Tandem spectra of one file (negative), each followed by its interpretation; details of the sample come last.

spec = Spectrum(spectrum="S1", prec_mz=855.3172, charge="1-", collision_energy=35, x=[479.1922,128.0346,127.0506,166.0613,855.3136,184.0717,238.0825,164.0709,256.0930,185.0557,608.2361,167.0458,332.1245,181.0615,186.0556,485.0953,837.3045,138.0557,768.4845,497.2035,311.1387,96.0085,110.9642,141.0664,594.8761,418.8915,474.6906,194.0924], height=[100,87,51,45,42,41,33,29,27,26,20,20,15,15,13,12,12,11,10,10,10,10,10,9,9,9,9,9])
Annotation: Ion C38H47N8O15-, likely [M-H]- of C38H48N8O15; structure open. Estimated probability 0.82. RT 6.9 min.
Assigned peaks: 855.3136 C38H47N8O15- (precursor); 608.2361 C35H34N3O7-; 332.1245 C17H14N7O-; 311.1387 C18H19N2O3-; 194.0924 C9H12N3O2-; 186.0556 C11H8NO2-; 185.0557 C7H9N2O4-; 184.0717 C7H10N3O3-; 181.0615 C8H9N2O3-; 167.0458 C7H7N2O3-; 166.0613 C7H8N3O2-; 164.0709 C9H10NO2-; 141.0664 C6H9N2O2-; 138.0557 C7H8NO2-; 128.0346 C5H6NO3-; 127.0506 C5H7N2O2-; 96.0085 C4H2NO2-

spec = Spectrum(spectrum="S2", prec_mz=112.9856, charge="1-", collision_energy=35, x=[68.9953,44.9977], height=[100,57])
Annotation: [M-H]- of C2HF3O2, probably Trifluoroacetic acid, O=C(O)C(F)(F)F. Class: Carboxylic acids and derivatives. Estimated probability 0.81. RT 7.0 min.
Structure candidates for C2HF3O2 [M-H]-, most likely first: Trifluoroacetic acid, O=C(O)C(F)(F)F (81%); none of these (19%)
Assigned peaks: 68.9953 CF3- (CO2 lost)

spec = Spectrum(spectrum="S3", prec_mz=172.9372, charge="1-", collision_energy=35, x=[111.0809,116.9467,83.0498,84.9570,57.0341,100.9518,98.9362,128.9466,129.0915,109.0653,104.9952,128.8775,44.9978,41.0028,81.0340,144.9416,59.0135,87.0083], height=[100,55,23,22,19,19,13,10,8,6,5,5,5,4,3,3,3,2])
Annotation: Reads as inorganic or metal-containing ion. This scan alone may not settle the call. Estimated probability 0.78. The spectrum may be mixed. RT 6.9 min.

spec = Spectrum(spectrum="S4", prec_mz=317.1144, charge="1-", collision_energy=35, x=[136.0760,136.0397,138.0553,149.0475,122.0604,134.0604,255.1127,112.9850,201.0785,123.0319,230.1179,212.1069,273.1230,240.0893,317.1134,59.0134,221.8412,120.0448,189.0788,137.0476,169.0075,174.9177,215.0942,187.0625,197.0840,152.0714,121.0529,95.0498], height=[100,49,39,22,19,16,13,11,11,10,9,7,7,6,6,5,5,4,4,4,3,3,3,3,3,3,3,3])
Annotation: Tentatively C=CC1=C(C)C(O)(C=C2NC(=O)C(CCC(=O)O)=C2C)NC1=O or a related isomer (C16H18N2O5, [M-H]-). Estimated probability 0.50. RT 7.0 min.
Structure candidates for C16H18N2O5 [M-H]-, most likely first: C=CC1=C(C)C(=O)NC1(O)C=C1NC(=O)C(CCC(=O)O)=C1C (16%); C=CC1=C(C)C(O)(C=C2NC(=O)C(CCC(=O)O)=C2C)NC1=O (11%); C=CC1=C(C)C(=CC2(O)NC(=O)C(CCC(=O)O)=C2C)NC1=O (5%); none of these (68%)
Assigned peaks: 317.1134 C16H17N2O5- (precursor); 273.1230 C15H17N2O3- (CO2 lost); 255.1127 C15H15N2O2- (CH2O3 lost); 230.1179 C14H16NO2- (C2HNO3 lost); 212.1069 C14H14NO- (C2H3NO4 lost); 201.0785 C12H11NO2-•; 149.0475 C8H7NO2-•; 138.0553 C7H8NO2- (C9H9NO3 lost); 136.0760 C8H10NO- (C8H7NO4 lost); 136.0397 C7H6NO2- (C9H11NO3 lost); 134.0604 C8H8NO- (C8H9NO4 lost); 122.0604 C7H8NO- (C9H9NO4 lost); 59.0134 C2H3O2-

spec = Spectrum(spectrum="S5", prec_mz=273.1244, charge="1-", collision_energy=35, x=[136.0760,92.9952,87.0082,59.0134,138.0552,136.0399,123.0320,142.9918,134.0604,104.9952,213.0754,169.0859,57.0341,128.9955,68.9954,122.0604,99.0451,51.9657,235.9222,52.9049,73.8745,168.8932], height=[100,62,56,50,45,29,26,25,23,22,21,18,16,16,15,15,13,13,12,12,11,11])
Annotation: Ion C15H17N2O3-, likely [M-H]- of C15H18N2O3; structure open. This scan alone may not settle the call. Estimated probability 0.89. RT 7.0 min.
Assigned peaks: 169.0859 C9H13O3- (C6H4N2 lost); 138.0552 C7H8NO2- (C8H9NO lost); 136.0760 C8H10NO- (C7H7NO2 lost); 136.0399 C7H6NO2- (C8H11NO lost); 134.0604 C8H8NO- (C7H9NO2 lost); 123.0320 C6H5NO2-•; 122.0604 C7H8NO- (C8H9NO2 lost); 99.0451 C5H7O2- (C10H10N2O lost); 87.0082 C3H3O3- (C12H14N2 lost); 59.0134 C2H3O2-; 57.0341 C3H5O-

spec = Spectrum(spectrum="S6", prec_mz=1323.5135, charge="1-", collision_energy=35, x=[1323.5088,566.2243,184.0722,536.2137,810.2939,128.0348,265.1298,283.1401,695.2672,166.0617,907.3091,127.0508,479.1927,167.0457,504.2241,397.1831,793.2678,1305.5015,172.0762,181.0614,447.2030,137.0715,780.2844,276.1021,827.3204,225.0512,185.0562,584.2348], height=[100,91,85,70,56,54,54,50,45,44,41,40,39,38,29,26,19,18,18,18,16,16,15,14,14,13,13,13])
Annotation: No confident formula. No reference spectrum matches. RT 7.0 min.

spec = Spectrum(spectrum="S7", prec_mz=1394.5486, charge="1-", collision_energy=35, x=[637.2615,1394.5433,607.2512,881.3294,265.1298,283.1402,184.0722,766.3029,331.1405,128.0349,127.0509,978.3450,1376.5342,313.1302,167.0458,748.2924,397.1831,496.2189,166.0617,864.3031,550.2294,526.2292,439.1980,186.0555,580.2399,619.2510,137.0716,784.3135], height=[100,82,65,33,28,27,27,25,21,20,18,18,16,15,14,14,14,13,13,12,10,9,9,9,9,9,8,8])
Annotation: No confident formula. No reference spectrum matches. RT 7.1 min.

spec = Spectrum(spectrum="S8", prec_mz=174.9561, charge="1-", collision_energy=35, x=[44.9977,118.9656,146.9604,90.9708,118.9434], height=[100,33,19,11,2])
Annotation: Reads as inorganic or metal-containing ion. Estimated probability 0.80. RT 6.9 min.

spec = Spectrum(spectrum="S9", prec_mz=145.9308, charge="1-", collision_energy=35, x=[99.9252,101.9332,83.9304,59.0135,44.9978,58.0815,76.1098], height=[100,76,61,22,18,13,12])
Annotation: Reads as inorganic or metal-containing ion. Estimated probability 0.80. RT 7.1 min.

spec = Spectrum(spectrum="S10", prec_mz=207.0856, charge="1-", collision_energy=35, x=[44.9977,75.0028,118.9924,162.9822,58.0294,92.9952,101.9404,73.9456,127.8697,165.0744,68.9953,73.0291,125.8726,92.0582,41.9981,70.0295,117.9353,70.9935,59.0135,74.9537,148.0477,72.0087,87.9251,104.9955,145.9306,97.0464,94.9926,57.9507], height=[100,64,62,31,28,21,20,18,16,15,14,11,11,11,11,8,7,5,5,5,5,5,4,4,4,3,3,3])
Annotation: Composition C11H12NO3-; not identified further. What was isolated is the M+1 isotope of that ion. The spectrum may be mixed. RT 7.0 min.

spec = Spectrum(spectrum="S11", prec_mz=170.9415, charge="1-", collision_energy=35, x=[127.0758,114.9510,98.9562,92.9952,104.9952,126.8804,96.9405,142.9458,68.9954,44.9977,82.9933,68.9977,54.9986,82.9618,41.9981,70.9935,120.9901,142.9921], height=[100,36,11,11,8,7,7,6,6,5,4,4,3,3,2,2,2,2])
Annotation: Reads as inorganic or metal-containing ion. This scan alone may not settle the call. Estimated probability 0.78. The spectrum may be mixed. RT 7.1 min.

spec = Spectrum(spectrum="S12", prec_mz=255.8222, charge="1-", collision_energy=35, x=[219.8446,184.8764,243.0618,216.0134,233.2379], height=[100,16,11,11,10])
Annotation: Reads as inorganic or metal-containing ion. This scan alone may not settle the call. Estimated probability 0.78. RT 6.9 min.

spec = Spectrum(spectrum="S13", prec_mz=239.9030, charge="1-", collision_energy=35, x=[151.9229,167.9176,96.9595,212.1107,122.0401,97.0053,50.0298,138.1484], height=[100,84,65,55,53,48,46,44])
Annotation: Reads as iron adduct ion (FeC3H4O7S-). This scan alone may not settle the call. Estimated probability 0.78. RT 7.2 min.

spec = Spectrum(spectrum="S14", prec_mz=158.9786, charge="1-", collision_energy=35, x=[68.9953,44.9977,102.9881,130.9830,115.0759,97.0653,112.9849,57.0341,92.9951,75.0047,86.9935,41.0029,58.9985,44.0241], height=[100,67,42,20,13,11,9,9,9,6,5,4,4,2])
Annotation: Reads as magnesium adduct ion (MgC4H2NO3Na-). Estimated probability 0.52. The spectrum may be mixed. RT 6.9 min.

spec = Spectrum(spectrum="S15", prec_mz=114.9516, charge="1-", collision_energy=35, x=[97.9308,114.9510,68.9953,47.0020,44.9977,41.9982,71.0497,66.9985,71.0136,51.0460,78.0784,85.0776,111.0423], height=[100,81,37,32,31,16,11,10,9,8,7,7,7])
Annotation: No confident formula. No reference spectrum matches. RT 6.8 min.

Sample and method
Species: Homo sapiens
MS platform: Thermo Orbitrap Fusion Lumos Tribrid
Sample: method: reversed-phase negative; clinical group: leukemia, short-term responder to CD19 CAR T therapy; treatment: CD19 CAR T cell therapy; material: bone marrow serum; time: day 28 after CAR T infusion; sample source: Bone marrow serum
Data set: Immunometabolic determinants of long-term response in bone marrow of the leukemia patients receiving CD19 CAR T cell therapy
